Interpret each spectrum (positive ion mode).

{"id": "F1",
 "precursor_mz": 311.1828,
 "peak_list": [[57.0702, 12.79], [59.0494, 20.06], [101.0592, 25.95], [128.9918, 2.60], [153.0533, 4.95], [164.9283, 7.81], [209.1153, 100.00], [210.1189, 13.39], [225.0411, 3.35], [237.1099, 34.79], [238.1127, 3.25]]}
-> Best ion formula, uncertain: C17H27O5+. The call may need more than this one scan. Retention 892 s.
Assigned peaks: 237.1099 = C13H17O4+ loss of C4H10O; 209.1153 = C12H17O3+ loss of C5H10O2; 153.0533 = C8H9O3+ loss of C9H18O2; 101.0592 = C5H9O2+; 59.0494 = C3H7O+; 57.0702 = C4H9+

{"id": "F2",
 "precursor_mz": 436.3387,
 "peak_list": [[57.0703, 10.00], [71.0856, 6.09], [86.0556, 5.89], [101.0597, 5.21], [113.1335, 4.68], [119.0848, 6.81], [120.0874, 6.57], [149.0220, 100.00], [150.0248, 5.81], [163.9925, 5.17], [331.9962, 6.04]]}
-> Ion C26H46NO4+, likely [M+NH4]+ of C26H42O4; structure open. A better scan would help confirm this. Retention 883 s.
Assigned peaks: 149.0220 = C8H5O3+; 119.0848 = C9H11+; 101.0597 = C5H9O2+; 71.0856 = C5H11+; 57.0703 = C4H9+

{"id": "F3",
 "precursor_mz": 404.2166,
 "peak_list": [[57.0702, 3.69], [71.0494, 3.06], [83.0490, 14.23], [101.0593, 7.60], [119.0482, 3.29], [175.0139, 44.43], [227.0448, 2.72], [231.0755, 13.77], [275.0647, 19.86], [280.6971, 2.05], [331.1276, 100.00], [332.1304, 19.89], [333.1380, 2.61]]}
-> Likely metal adduct ion. Retention 898 s.

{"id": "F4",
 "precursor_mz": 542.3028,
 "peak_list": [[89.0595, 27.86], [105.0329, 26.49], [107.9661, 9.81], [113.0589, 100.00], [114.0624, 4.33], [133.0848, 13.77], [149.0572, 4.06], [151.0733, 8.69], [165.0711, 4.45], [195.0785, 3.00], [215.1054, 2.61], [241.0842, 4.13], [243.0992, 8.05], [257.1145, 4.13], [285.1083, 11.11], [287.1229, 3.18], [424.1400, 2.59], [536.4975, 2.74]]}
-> Small ions: 113.0589 C6H9O2+, 89.0595 C4H9O2+. Tentative formulas, best first: C26H44N3O9+ (score 0.19, explains 76%). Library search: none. Retention 832 s.

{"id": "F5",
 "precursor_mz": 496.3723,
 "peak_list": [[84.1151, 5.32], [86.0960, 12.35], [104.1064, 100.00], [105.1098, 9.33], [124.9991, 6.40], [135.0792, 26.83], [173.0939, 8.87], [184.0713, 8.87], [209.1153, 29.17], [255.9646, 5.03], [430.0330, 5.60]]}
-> Likely the lipid LPC O-17:0 (C25H54NO6P, [M+H]+). Retention 879 s.
Assigned peaks: 209.1153 = C12H17O3+; 184.0713 = C5H15NO4P+; 135.0792 = C9H11O+; 124.9991 = C2H6O4P+; 104.1064 = C5H14NO+; 86.0960 = C5H12N+

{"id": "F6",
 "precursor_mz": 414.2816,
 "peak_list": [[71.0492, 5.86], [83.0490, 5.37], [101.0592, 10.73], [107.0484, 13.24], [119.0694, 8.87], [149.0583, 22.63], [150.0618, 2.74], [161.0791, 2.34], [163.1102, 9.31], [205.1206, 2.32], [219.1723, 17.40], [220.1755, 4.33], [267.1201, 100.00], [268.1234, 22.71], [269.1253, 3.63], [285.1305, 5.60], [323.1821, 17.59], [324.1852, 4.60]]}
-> Composition C22H40NO6+; not identified further. Much of the strong signal is not assigned to this ion. Retention 871 s.

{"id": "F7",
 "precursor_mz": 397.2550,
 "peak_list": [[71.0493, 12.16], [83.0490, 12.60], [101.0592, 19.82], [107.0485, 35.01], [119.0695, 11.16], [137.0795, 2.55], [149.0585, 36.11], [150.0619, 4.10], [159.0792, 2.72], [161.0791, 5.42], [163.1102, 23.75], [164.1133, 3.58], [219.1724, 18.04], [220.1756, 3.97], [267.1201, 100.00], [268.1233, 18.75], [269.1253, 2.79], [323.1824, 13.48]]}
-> [M+H]+ of C22H36O6; best candidate, uncertain: CC(C)(C)c1cc(CCC(=O)OCC(CO)(CO)CO)cc(C(C)(C)C)c1O. Retention 870 s.
Candidates for C22H36O6 [M+H]+, with the chance of each: CC(C)(C)c1cc(CCC(=O)OCC(CO)(CO)CO)cc(C(C)(C)C)c1O: 70%; CC(C)(C)c1cc(CCC(=O)C(O)C(CO)(CO)CO)cc(C(C)(C)C)c1O: 3%; other: 27%
Assigned peaks: 323.1824 = C18H27O5+ loss of C4H10O; 267.1201 = C14H19O5+ loss of C8H18O; 219.1724 = C15H23O+ loss of C7H14O5; 163.1102 = C11H15O+; 161.0791 = C7H13O4+; 149.0585 = C9H9O2+; 119.0695 = C5H11O3+; 107.0485 = C7H7O+; 101.0592 = C5H9O2+; 83.0490 = C5H7O+; 71.0493 = C4H7O+

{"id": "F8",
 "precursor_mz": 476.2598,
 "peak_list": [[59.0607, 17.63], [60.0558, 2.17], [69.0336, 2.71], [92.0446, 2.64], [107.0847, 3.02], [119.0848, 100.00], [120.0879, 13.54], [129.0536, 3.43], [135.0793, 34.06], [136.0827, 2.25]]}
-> Small ions: 119.0848 C9H11+, 59.0607 C2H7N2+. Formula: undetermined. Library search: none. Retention 910 s.

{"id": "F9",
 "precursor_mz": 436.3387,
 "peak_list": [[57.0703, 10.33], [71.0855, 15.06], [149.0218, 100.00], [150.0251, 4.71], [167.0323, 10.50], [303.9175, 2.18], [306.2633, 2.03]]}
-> Ion C26H46NO4+, likely [M+NH4]+ of C26H42O4; structure open. Likely class: Benzene and substituted derivatives. Retention 825 s.
Candidates for C26H42O4 [M+NH4]+, with the chance of each: Dinonyl phthalate, CCCCCCCCCOC(=O)c1ccccc1C(=O)OCCCCCCCCC: 11%; Octyl decyl phthalate, CCCCCCCCCCOC(=O)c1ccccc1C(=O)OCCCCCCCC: 5%; 1-O-heptyl 2-O-undecyl benzene-1,2-dicarboxylate, CCCCCCCCCCCOC(=O)c1ccccc1C(=O)OCCCCCCC: 4%; bis(2-ethylheptyl) benzene-1,2-dicarboxylate, CCCCCC(CC)COC(=O)c1ccccc1C(=O)OCC(CC)CCCCC: 3%; other: 77%
Assigned peaks: 167.0323 = C8H7O4+; 149.0218 = C8H5O3+; 71.0855 = C5H11+; 57.0703 = C4H9+

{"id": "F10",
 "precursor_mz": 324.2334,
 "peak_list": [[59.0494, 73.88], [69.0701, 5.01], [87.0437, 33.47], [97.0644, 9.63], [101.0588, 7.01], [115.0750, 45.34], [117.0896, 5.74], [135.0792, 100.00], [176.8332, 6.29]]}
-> Ion C15H34NO6+, likely [M+NH4]+ of C15H30O6; structure open. Retention 827 s.
Assigned peaks: 135.0792 = C9H11O+ loss of C6H23NO5; 117.0896 = C6H13O2+; 115.0750 = C6H11O2+; 101.0588 = C5H9O2+; 97.0644 = C6H9O+; 87.0437 = C4H7O2+; 69.0701 = C5H9+; 59.0494 = C3H7O+

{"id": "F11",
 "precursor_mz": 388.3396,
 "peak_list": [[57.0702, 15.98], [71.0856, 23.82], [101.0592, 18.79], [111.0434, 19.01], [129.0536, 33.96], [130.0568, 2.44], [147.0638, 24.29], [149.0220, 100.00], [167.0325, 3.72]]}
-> Composition C22H46NO4+; not identified further. Likely class: Fatty Acyls. Retention 895 s.
Assigned peaks: 147.0638 = C6H11O4+; 129.0536 = C6H9O3+; 111.0434 = C6H7O2+; 101.0592 = C5H9O2+; 71.0856 = C5H11+; 57.0702 = C4H9+

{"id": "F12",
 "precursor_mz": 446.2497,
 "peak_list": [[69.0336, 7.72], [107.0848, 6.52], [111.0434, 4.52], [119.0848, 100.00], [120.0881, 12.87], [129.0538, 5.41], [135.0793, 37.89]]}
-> Ion C25H36NO6+, likely [M+NH4]+ of C25H32O6; structure open. Retention 909 s.
Candidates for C25H32O6 [M+NH4]+, with the chance of each: Cc1ccc(C2OC(C(O)CO)C3OC(c4ccc(C)c(C)c4)OC(C)C3O2)cc1C: 13%; Cc1ccc(C2OC3COC(c4ccc(C(C)C)cc4)OC3C(C(O)CO)O2)cc1C: 9%; Cc1ccc(C2OCC3OC(c4ccc(C(C)C)cc4)OC(C(O)CO)C3O2)cc1C: 5%; other: 73%
Assigned peaks: 135.0793 = C9H11O+; 129.0538 = C6H9O3+; 119.0848 = C9H11+; 111.0434 = C6H7O2+; 107.0848 = C8H11+; 69.0336 = C4H5O+

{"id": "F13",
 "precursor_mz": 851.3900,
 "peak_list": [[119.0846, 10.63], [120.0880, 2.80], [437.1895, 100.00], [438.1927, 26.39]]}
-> Best ion formula, uncertain: C48H60NaO12+. Retention 910 s.
Assigned peaks: 437.1895 = C24H30NaO6+; 119.0846 = C9H11+

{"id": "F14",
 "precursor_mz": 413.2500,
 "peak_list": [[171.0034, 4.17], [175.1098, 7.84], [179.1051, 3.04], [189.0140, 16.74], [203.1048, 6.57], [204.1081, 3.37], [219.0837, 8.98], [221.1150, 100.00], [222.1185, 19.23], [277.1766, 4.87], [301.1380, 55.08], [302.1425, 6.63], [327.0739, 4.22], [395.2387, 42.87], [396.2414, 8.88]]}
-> Best ion formula, uncertain: C22H37O7+. Retention 835 s.
Assigned peaks: 395.2387 = C22H35O6+ loss of H2O; 221.1150 = C13H17O3+ loss of C9H20O4; 203.1048 = C13H15O2+; 175.1098 = C12H15O+

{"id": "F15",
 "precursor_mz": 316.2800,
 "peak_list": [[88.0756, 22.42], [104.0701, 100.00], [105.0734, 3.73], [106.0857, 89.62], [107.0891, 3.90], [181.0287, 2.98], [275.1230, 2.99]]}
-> Small ions: 106.0857 C4H12NO2+, 104.0701 C4H10NO2+, 88.0756 C4H10NO+. Formula: undetermined. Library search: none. Retention 843 s.

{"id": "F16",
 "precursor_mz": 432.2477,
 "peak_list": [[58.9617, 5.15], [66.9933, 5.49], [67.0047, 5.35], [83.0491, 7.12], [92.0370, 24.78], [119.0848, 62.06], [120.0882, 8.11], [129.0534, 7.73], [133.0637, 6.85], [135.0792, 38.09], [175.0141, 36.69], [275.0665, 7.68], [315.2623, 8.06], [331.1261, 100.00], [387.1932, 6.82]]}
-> Small ions: 119.0848 C9H11+, 83.0491 C5H7O+. Formula: undetermined. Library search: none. Retention 896 s.

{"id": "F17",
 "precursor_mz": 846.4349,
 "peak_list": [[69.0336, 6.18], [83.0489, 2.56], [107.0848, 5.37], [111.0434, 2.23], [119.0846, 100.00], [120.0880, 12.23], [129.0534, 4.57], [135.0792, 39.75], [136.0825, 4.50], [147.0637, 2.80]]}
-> Best ion formula, uncertain: C48H64NO12+. This ion alone may not settle the call. Retention 910 s.
Assigned peaks: 135.0792 = C9H11O+; 129.0534 = C6H9O3+; 119.0846 = C9H11+; 107.0848 = C8H11+; 69.0336 = C4H5O+

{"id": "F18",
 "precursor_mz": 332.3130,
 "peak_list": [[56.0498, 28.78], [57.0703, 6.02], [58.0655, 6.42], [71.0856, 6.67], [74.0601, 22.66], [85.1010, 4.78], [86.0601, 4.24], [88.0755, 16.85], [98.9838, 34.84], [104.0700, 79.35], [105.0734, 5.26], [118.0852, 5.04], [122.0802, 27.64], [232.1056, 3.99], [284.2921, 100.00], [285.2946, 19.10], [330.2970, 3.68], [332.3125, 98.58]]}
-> Composition C19H42NO3+; not identified further. Likely class: Organonitrogen compounds. A better scan would help confirm this. Retention 877 s.
Candidates for C19H42NO3 [M]+, with the chance of each: CCCCCCCCCCCCCCC[N+](O)(CCO)CCO (in silico): 11%; other: 89%
Assigned peaks: 332.3125 = C19H42NO3+ precursor; 284.2921 = C18H38NO+ loss of CH4O2; 122.0802 = C4H12NO3+; 118.0852 = C5H12NO2+; 104.0700 = C4H10NO2+; 88.0755 = C4H10NO+; 86.0601 = C4H8NO+; 85.1010 = C6H13+; 74.0601 = C3H8NO+; 71.0856 = C5H11+; 58.0655 = C3H8N+; 57.0703 = C4H9+; 56.0498 = C3H6N+

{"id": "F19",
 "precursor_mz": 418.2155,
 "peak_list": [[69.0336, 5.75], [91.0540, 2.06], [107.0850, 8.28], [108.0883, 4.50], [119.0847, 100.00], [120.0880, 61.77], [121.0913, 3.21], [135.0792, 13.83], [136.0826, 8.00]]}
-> Small ions: 119.0847 C9H11+, 107.0850 C8H11+, 69.0336 C4H5O+. Tentative formulas, best first: C18H32N3O8+ (score 0.41, explains 88%). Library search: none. Retention 912 s.

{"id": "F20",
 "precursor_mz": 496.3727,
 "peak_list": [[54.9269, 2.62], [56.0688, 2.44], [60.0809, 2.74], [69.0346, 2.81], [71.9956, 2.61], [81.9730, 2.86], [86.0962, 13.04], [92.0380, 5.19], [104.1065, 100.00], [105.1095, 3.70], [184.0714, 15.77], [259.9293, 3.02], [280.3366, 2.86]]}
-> Likely the lipid LPC O-17:0 (C25H54NO6P, [M+H]+). Retention 844 s.
Assigned peaks: 184.0714 = C5H15NO4P+; 104.1065 = C5H14NO+; 86.0962 = C5H12N+

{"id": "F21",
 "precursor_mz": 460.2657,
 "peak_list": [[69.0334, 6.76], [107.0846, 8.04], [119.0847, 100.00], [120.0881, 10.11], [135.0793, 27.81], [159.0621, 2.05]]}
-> Small ions: 119.0847 C9H11+, 107.0846 C8H11+, 69.0334 C4H5O+. Formula: undetermined. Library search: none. Retention 881 s.

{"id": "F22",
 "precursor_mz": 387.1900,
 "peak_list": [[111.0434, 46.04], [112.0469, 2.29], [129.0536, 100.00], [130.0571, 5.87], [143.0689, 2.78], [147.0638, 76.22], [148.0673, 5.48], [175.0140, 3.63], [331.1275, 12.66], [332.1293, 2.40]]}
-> Best ion formula, uncertain: C21H27N2O5+. A better scan would help confirm this. Retention 895 s.
Assigned peaks: 331.1275 = C17H19N2O5+ loss of C4H8; 147.0638 = C6H11O4+; 129.0536 = C6H9O3+; 111.0434 = C6H7O2+

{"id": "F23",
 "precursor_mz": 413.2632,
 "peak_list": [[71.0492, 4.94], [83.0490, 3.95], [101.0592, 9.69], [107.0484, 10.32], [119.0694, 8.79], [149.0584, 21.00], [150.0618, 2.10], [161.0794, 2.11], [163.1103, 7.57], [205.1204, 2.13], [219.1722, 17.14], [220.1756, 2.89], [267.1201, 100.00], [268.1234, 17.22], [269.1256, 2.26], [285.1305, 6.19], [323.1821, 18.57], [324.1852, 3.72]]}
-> Best ion formula, uncertain: C24H38NaO4+. A better scan would help confirm this. Much of the strong signal is not assigned to this ion. Retention 869 s.

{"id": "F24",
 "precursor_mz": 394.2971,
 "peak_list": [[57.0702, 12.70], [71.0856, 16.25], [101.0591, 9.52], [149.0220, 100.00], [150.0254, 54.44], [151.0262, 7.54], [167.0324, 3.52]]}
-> Small ions: 101.0591 C5H9O2+, 71.0856 C5H11+, 57.0702 C4H9+. Formula: undetermined. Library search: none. Retention 841 s.

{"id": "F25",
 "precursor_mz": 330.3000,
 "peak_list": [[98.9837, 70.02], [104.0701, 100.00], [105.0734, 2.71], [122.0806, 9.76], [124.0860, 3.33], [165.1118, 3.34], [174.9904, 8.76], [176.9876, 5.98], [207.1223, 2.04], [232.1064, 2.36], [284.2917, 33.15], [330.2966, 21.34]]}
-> Small ions: 122.0806 C4H12NO3+, 104.0701 C4H10NO2+. Formula: undetermined. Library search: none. Retention 877 s.

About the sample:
Sample origin: Theonella swinhoei
Acquired on: Q Exactive
Sample: strain: yellow chemotype
Data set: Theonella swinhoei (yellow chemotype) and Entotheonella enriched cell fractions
